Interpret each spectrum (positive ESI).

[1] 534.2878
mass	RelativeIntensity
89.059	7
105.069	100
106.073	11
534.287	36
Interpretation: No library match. No formula scored well. Fragments with one fitting formula: 105.069 C8H9+, 89.059 C4H9O2+. RT 13.7 min.

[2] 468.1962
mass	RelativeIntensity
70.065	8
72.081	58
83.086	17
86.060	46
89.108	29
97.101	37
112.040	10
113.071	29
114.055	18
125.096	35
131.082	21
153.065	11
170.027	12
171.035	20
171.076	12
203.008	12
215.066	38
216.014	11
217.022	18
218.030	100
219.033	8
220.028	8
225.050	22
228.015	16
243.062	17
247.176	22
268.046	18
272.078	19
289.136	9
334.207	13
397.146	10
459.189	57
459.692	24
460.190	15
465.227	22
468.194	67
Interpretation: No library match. No formula scored well. Fragments with one fitting formula: 171.076 C7H11N2O3+, 131.082 C5H11N2O2+, 125.096 C8H13O+, 114.055 C5H8NO2+, 113.071 C5H9N2O+, 97.101 C7H13+, 89.108 C4H13N2+, 86.060 C4H8NO+, 83.086 C6H11+, 72.081 C4H10N+, 70.065 C4H8N+. RT 6.7 min.

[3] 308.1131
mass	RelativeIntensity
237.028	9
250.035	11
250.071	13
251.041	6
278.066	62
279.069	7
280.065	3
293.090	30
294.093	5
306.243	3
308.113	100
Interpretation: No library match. Formula candidates: C16H22NOS2+, score 0.62; C15H18NO6+, score 0.36. If right, neutral C16H21NOS2, [M+H]+. Assuming C16H22NOS2+: peaks explained: 278.066 C14H16NOS2+, 250.071 C13H16NS2+, 250.035 C12H12NOS2+. RT 13.4 min.

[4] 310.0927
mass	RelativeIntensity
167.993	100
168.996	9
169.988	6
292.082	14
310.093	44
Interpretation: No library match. Formula candidates: C9H21NNaO7S+, score 0.29. Neutral losses: H2O to 292.082. RT 11.1 min.

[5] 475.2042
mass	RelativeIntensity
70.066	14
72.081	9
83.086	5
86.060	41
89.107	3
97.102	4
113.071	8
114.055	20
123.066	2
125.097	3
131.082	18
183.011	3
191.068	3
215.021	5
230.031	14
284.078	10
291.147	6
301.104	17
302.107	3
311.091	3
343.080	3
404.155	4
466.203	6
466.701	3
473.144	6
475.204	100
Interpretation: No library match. No formula scored well. Fragments with one fitting formula: 131.082 C5H11N2O2+, 123.066 C5H7N4+, 114.055 C5H8NO2+, 113.071 C5H9N2O+, 89.107 C4H13N2+, 86.060 C4H8NO+, 83.086 C6H11+, 72.081 C4H10N+, 70.066 C4H8N+. Commonly read as 70.066 (proline immonium), though other structures fit. RT 6.7 min.

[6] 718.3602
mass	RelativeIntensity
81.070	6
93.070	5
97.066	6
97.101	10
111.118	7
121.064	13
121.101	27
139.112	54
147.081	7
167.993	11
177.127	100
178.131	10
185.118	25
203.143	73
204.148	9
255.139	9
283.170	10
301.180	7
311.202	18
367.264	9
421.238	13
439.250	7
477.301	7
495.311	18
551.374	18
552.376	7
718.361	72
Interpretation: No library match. No formula scored well. Fragments with one fitting formula: 139.112 C9H15O+, 121.101 C9H13+, 121.064 C8H9O+, 97.101 C7H13+, 93.070 C7H9+, 81.070 C6H9+. RT 17.0 min.

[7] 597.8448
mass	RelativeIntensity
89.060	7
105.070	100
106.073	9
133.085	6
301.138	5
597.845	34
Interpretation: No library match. No formula scored well. Fragments with one fitting formula: 133.085 C6H13O3+, 105.070 C8H9+, 89.060 C4H9O2+. RT 13.6 min.

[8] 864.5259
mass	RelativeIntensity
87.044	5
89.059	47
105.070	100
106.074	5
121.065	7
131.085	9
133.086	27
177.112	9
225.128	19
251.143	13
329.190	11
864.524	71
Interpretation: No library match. No formula scored well. Fragments with one fitting formula: 133.086 C6H13O3+, 131.085 C10H11+, 121.065 C8H9O+, 105.070 C8H9+, 89.059 C4H9O2+, 87.044 C4H7O2+. Commonly read as 133.086 (polyethylene glycol unit), 89.059 (polyethylene glycol unit), though other structures fit. RT 13.9 min.

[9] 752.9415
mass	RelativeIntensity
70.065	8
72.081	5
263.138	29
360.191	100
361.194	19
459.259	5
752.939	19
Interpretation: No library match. No formula scored well. Fragments with one fitting formula: 72.081 C4H10N+, 70.065 C4H8N+. RT 7.4 min.

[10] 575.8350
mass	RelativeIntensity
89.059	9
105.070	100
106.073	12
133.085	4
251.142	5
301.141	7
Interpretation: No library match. No formula scored well. Fragments with one fitting formula: 105.070 C8H9+, 89.059 C4H9O2+. RT 13.6 min.

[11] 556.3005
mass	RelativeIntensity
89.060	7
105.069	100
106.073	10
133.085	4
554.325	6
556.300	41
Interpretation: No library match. Formula candidates: C30H42N3O7+, score 0.28. Fragments with one fitting formula: 105.069 C8H9+, 89.060 C4H9O2+. RT 13.7 min.

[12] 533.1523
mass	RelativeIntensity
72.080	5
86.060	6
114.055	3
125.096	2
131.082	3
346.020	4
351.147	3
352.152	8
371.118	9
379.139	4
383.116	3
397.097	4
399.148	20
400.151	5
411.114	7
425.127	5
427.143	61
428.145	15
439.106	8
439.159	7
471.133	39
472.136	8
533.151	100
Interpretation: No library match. No formula scored well. Fragments with one fitting formula: 114.055 C5H8NO2+, 86.060 C4H8NO+, 72.080 C4H10N+. RT 7.4 min.

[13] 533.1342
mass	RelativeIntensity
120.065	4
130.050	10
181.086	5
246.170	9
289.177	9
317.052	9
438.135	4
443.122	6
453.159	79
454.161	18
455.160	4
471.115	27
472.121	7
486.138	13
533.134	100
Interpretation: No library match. Formula candidates: C26H26N2NaO7S+, score 0.40. Fragments with one fitting formula: 130.050 C5H8NO3+, 120.065 C4H10NO3+. RT 7.7 min.

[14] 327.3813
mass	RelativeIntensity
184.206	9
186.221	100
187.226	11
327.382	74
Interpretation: Likely Didecyl-dimethylammonium, CCCCCCCCCC[N+](C)(C)CCCCCCCCCC or a close isomer (C22H48N, [M]+). Likely class: Organonitrogen compounds. The selected precursor is its M+1 isotope peak. RT 14.2 min.

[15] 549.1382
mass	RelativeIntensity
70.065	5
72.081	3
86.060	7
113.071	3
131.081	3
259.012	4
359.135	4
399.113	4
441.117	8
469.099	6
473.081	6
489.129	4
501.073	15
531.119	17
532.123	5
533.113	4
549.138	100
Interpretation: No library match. No formula scored well. Fragments with one fitting formula: 131.081 C5H11N2O2+, 113.071 C5H9N2O+, 86.060 C4H8NO+, 72.081 C4H10N+, 70.065 C4H8N+. Commonly read as 70.065 (proline immonium), though other structures fit. RT 6.8 min.

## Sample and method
Organism or sample type: Burkholderia cenocepacia
Instrument: impact II
This injection: medium: M9 minimal medium; extract: C18 SPE; strain: K56-2; genotype: hmgA mutant (pyomelanin-producing); method: positive mode, impact II
Study: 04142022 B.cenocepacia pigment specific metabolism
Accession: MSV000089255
